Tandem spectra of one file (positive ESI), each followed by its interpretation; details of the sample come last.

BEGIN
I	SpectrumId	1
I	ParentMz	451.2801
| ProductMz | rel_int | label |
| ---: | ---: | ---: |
| 95.085 | 5 | C7H11+ |
| 112.999 | 55 | CH6O4P+ |
| 121.101 | 5 | C9H13+ |
| 135.118 | 3 |  |
| 169.024 | 56 | C4H10O5P+ |
| 187.034 | 6 |  |
| 247.242 | 3 |  |
| 265.248 | 3 |  |
| 339.288 | 100 | C21H39O3+ |
| 340.289 | 26 |  |
END
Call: Tentatively CCCCCCCCC=CCCCCCCCC(=O)OCC(O)COP(=O)(O)OC or a related isomer (C22H43O7P, [M+H]+). Class: Glycerophospholipids. Estimated probability 0.61. Observed at 6.8 min.
Structure candidates for C22H43O7P [M+H]+, most likely first: CCCCCCCCC=CCCCCCCCC(=O)OCC(O)COP(=O)(O)OC: 0.61; CCCCCCCCC=CCCCCCCCC(=O)OC(CO)COP(=O)(O)OC: 0.08; other: 0.31

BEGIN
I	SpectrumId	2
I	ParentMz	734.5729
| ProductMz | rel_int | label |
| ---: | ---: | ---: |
| 264.270 | 21 |  |
| 265.252 | 11 |  |
| 272.255 | 12 |  |
| 282.276 | 66 | C18H36NO+ |
| 300.288 | 20 | C18H38NO2+ |
| 536.502 | 23 | C34H66NO3+ |
| 554.512 | 100 |  |
| 555.516 | 36 |  |
| 572.523 | 61 | C34H70NO5+ |
| 573.523 | 21 |  |
END
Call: Composition C40H80NO10+; not identified further. Estimated probability 1.00. Observed at 8.4 min.

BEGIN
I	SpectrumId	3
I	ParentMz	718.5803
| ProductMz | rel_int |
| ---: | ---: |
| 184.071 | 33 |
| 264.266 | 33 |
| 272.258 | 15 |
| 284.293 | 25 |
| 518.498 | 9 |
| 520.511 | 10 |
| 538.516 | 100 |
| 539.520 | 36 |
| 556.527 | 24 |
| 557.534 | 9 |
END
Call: Precursor loses C6H10O5 to 556.527, C6H12O6 to 538.516. Observed at 8.8 min.

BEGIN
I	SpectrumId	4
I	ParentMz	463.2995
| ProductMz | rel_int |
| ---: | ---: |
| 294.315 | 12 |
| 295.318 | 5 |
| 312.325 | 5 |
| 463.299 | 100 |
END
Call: Ion formula probably C25H44NaO6+. A better scan would help confirm this. Observed at 6.7 min.

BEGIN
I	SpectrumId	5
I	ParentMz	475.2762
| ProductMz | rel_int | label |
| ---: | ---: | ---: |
| 134.981 | 22 | CH5NaO4P+ |
| 150.944 | 4 |  |
| 186.965 | 4 |  |
| 209.016 | 12 |  |
| 339.284 | 4 | C19H40NaO3+ |
| 341.303 | 46 | C21H41O3+ |
| 342.304 | 10 |  |
| 381.297 | 8 |  |
| 473.265 | 4 |  |
| 475.276 | 100 | precursor |
END
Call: Ion formula probably C22H45NaO7P+. A better scan would help confirm this. Estimated probability 0.51. Observed at 7.3 min.
Structure candidates for C22H45O7P [M+Na]+, most likely first: CCCCCCCCCCCCCCCCCC(=O)OCC(O)COP(=O)(O)OC: 0.26; other: 0.74

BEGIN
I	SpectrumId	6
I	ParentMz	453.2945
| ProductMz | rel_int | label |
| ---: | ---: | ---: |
| 85.102 | 3 |  |
| 95.085 | 4 | C7H11+ |
| 112.999 | 68 | CH6O4P+ |
| 169.024 | 72 | C4H10O5P+ |
| 170.029 | 5 |  |
| 187.032 | 5 |  |
| 339.288 | 5 | C21H39O3+ |
| 341.303 | 100 | C21H41O3+ |
| 342.308 | 22 |  |
| 343.307 | 4 |  |
END
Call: Tentatively CCCCCCCCCCCCCCCCCC(=O)OCC(O)COP(=O)(O)OC or a related isomer (C22H45O7P, [M+H]+). Class: Glycerophospholipids. Estimated probability 0.67. Observed at 7.2 min.
Structure candidates for C22H45O7P [M+H]+, most likely first: CCCCCCCCCCCCCCCCCC(=O)OCC(O)COP(=O)(O)OC: 0.67; CCCCCCCCCCCCCCCCCC(=O)OC(CO)COP(=O)(O)OC (in silico): 0.03; other: 0.30

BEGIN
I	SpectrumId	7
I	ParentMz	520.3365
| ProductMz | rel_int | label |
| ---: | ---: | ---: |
| 86.096 | 5 | C5H12N+ |
| 104.107 | 20 | C5H14NO+ |
| 124.998 | 7 | C2H6O4P+ |
| 146.980 | 8 |  |
| 184.071 | 100 | C5H15NO4P+ |
| 185.075 | 6 |  |
| 313.272 | 10 | C19H37O3+ |
| 459.246 | 7 |  |
| 518.318 | 6 |  |
| 520.339 | 22 | precursor |
END
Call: Tentatively the lipid LPC 18:2 (C26H50NO7P, [M+H]+). Estimated probability 0.54. Observed at 6.1 min.

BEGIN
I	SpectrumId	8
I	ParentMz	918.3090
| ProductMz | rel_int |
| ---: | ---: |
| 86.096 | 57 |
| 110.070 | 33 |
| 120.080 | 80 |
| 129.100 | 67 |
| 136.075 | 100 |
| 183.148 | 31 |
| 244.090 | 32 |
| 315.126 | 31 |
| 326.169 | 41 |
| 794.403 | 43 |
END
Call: By mass alone: 136.075 C8H10NO+, 110.070 C5H8N3+, 86.096 C5H12N+. Commonly read as 136.075 (tyrosine immonium), 110.070 (histidine immonium), 86.096 (leucine or isoleucine immonium), though other structures fit. Observed at 5.2 min.

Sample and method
Organism or sample type: Homo sapiens
Instrument: impact
Study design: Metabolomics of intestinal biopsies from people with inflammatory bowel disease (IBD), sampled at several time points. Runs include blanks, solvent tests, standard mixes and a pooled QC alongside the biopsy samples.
Clinical group: inflammatory bowel disease
Material: intestinal biopsy
